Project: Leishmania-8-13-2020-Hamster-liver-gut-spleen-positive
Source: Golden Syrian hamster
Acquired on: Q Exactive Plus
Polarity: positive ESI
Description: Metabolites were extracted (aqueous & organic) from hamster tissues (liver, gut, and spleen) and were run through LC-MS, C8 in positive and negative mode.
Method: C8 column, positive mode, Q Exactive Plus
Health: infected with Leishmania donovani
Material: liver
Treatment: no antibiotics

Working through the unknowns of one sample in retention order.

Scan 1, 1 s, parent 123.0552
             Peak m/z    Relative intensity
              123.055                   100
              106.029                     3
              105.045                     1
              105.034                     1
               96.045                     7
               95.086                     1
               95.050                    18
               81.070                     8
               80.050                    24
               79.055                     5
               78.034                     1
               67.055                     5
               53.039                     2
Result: Tentatively Nicotinamide, NC(=O)c1cccnc1 (C6H6N2O, [M+H]+). Confidence 0.61.
Candidates for C6H6N2O [M+H]+, with the chance of each: Nicotinamide, NC(=O)c1cccnc1 (0.61); something else (0.39)
Fragment ions: 123.055 C6H7N2O+ precursor; 106.029 C6H4NO+; 105.045 C6H5N2+; 96.045 C5H6NO+; 80.050 C5H6N+; 78.034 C5H4N+; 67.055 C5H7+; 53.039 C4H5+

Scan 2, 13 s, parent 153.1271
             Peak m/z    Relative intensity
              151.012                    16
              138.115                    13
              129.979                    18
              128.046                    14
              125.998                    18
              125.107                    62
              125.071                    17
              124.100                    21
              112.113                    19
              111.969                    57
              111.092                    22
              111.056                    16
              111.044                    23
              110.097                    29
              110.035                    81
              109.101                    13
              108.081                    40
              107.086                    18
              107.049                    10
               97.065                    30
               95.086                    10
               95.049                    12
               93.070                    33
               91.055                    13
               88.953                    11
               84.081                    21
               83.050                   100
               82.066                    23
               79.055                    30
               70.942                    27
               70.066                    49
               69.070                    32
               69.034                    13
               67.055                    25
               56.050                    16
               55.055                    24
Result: Precursor loses C2H6O to 107.086, C4H8 to 97.065. Fragments with one fitting formula: 125.107 C7H13N2+, 112.113 C7H14N+, 111.092 C6H11N2+, 110.097 C7H12N+, 109.101 C8H13+, 108.081 C7H10N+, 107.086 C8H11+, 97.065 C6H9O+, 95.086 C7H11+, 95.049 C6H7O+, 93.070 C7H9+, 84.081 C5H10N+, 83.050 C5H7O+, 82.066 C5H8N+, 79.055 C6H7+, 69.070 C5H9+, 69.034 C4H5O+, 67.055 C5H7+, 55.055 C4H7+. Possible markers: 84.081 (lysine or pipecolate immonium).

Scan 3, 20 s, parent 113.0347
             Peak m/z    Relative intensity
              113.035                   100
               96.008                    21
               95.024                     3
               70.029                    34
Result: [M+H]+ of C4H4N2O2, probably Uracil, O=c1cc[nH]c(=O)[nH]1. Confidence 0.82.
Candidates for C4H4N2O2 [M+H]+, with the chance of each: Uracil, O=c1cc[nH]c(=O)[nH]1 (0.82); something else (0.18)
Fragment ions: 113.035 C4H5N2O2+ precursor; 96.008 C4H2NO2+; 95.024 C4H3N2O+; 70.029 C3H4NO+

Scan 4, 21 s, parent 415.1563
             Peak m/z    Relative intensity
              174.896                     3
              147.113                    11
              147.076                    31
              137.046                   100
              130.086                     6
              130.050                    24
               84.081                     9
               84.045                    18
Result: Formula candidates: C15H23N6O8+, score 0.40. Fragments with one fitting formula: 147.113 C6H15N2O2+, 147.076 C5H11N2O3+, 130.050 C5H8NO3+, 84.081 C5H10N+, 84.045 C4H6NO+. Possible markers: 84.045 (glutamate or glutamine fragment).

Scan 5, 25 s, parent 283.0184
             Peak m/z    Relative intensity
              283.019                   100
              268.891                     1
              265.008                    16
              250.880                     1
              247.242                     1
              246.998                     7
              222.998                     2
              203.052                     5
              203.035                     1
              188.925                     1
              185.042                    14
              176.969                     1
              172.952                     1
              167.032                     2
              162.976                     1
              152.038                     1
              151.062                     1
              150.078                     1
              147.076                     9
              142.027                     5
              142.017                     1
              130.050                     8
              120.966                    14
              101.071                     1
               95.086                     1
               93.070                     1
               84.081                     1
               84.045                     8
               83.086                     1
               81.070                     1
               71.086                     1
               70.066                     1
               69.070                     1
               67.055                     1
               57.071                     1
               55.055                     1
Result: C6H13NaO9P+; most likely C6H13O9P as [M+Na]+. No structure assigned. Confidence 0.70.
Fragment ions: 283.019 C6H13NaO9P+ precursor; 265.008 C6H11NaO8P+; 222.998 C4H9NaO7P+; 203.052 C6H12NaO6+; 185.042 C6H10NaO5+; 162.976 C2H5NaO5P+; 142.027 C6H6O4+•; 69.070 C5H9+; 67.055 C5H7+; 57.071 C4H9+; 55.055 C4H7+

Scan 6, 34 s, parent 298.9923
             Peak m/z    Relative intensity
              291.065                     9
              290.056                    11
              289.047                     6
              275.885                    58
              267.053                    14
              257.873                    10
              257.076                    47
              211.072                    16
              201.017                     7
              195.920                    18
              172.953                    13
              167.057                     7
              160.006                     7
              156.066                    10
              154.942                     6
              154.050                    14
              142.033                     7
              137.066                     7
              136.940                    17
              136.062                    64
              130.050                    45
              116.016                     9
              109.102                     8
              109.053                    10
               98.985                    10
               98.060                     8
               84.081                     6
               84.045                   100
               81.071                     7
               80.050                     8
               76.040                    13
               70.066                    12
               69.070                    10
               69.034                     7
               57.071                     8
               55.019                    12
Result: Precursor loses C6H10O5 to 136.940. Fragments with one fitting formula: 98.060 C5H8NO+, 84.081 C5H10N+, 84.045 C4H6NO+, 81.071 C6H9+, 80.050 C5H6N+, 76.040 C2H6NO2+, 70.066 C4H8N+, 69.070 C5H9+, 69.034 C4H5O+, 57.071 C4H9+, 55.019 C3H3O+. Possible markers: 84.045 (glutamate or glutamine fragment).

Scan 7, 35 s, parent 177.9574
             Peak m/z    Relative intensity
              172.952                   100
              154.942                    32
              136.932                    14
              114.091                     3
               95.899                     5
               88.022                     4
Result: Reads as inorganic or metal-containing ion. Confidence 0.80.

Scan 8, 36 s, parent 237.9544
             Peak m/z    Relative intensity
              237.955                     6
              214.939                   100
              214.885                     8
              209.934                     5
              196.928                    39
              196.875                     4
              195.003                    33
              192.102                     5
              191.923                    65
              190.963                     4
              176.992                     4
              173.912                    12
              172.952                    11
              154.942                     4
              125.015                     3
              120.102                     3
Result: Reads as inorganic or metal-containing ion. Confidence 0.80.

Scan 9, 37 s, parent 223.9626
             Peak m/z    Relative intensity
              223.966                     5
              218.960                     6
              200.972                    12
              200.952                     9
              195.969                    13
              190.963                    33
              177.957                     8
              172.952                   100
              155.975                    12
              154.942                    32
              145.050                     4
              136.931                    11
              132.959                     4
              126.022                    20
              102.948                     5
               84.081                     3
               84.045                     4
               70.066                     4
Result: Reads as inorganic or metal-containing ion. Confidence 0.80.

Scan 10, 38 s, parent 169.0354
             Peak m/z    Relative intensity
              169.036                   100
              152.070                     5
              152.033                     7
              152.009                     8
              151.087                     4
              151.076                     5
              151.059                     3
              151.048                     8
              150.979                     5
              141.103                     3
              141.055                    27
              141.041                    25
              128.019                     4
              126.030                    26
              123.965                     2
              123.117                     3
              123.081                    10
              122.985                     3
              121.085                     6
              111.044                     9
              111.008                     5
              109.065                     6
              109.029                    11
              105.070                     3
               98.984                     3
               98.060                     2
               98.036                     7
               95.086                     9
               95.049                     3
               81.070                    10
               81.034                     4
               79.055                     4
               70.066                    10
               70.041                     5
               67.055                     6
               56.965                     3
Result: Ion formula C5H5N4O3+; adduct and structure open.

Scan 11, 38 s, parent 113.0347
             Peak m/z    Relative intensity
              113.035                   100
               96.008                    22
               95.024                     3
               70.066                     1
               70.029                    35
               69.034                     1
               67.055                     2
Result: Tentatively Uracil, O=c1cc[nH]c(=O)[nH]1 (C4H4N2O2, [M+H]+). Likely class: Diazines. Confidence 0.67.
Candidates for C4H4N2O2 [M+H]+, with the chance of each: Uracil, O=c1cc[nH]c(=O)[nH]1 (0.67); something else (0.33)
Fragment ions: 113.035 C4H5N2O2+ precursor; 96.008 C4H2NO2+; 95.024 C4H3N2O+; 70.029 C3H4NO+

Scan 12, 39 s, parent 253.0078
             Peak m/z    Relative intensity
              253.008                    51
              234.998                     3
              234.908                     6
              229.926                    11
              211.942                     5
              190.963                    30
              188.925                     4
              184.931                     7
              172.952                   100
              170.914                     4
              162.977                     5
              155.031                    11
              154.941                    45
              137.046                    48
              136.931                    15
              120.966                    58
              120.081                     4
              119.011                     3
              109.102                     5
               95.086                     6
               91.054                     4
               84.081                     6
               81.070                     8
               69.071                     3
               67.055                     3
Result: C5H11NaO8P+; most likely C5H11O8P as [M+Na]+. No structure assigned. Much of the strong signal is not assigned to this ion.

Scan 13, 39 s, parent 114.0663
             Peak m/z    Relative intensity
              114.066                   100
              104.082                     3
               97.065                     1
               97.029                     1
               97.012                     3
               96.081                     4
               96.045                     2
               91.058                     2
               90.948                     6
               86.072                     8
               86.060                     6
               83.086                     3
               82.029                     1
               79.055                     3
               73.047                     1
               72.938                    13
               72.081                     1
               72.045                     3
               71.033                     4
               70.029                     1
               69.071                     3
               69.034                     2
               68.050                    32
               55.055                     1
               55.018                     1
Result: Ion formula C4H8N3O+; adduct and structure open.

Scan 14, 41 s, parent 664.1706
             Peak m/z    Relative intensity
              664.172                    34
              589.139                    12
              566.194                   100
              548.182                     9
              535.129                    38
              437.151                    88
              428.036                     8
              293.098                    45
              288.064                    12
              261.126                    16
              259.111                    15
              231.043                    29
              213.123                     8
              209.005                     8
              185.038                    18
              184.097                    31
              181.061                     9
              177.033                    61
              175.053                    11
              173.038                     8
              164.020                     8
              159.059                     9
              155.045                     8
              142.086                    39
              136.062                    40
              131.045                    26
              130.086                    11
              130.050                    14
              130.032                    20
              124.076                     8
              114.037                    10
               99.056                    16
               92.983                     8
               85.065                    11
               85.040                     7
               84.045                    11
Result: Precursor loses C5H7NO3 to 535.129. Fragments with one fitting formula: 155.045 C6H7N2O3+, 130.050 C5H8NO3+, 124.076 C7H10NO+, 99.056 C4H7N2O+, 85.065 C5H9O+, 85.040 C3H5N2O+, 84.045 C4H6NO+.

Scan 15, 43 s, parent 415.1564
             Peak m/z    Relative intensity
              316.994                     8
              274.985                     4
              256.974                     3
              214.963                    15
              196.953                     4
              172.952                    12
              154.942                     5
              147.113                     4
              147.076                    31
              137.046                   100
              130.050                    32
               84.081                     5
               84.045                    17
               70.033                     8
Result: Fragments with one fitting formula: 147.076 C5H11N2O3+, 130.050 C5H8NO3+, 84.045 C4H6NO+. Possible markers: 84.045 (glutamate or glutamine fragment).

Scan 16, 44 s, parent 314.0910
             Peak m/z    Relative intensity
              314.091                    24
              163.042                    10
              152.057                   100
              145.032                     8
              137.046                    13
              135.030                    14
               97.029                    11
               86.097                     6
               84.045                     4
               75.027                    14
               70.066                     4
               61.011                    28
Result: Tentatively CSCC1OC(n2cnc3c(=O)[nH]c(N)nc32)C(O)C1O (C11H15N5O4S, [M+H]+). Confidence 0.51.
Candidates for C11H15N5O4S [M+H]+, with the chance of each: CSCC1OC(n2cnc3c(=O)[nH]c(N)nc32)C(O)C1O (0.51); CSCC1OC(n2c(=O)[nH]c3c(N)ncnc32)C(O)C1O (0.04); something else (0.45)
Fragment ions: 314.091 C11H16N5O4S+ precursor; 152.057 C5H6N5O+; 145.032 C6H9O2S+; 137.046 C5H5N4O+; 135.030 C5H3N4O+; 97.029 C5H5O2+; 86.097 C5H12N+; 75.027 C3H7S+; 61.011 C2H5S+
